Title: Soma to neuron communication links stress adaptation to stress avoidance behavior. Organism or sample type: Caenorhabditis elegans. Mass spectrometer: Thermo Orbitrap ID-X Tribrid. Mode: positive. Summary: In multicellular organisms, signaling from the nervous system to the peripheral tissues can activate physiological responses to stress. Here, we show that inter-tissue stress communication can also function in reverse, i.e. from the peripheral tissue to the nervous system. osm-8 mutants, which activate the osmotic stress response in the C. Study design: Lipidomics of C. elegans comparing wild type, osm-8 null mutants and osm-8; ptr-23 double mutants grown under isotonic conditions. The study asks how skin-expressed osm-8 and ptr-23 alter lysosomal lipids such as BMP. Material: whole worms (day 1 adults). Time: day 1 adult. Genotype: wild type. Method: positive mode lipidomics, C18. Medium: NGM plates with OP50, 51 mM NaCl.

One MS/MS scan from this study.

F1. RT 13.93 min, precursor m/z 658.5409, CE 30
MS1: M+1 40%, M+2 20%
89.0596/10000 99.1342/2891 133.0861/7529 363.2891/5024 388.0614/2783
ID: Ion C41H72NO5+, likely [M+NH4]+ of C41H68O5; structure open.
Peak assignments: 363.2891: C23H39O3+
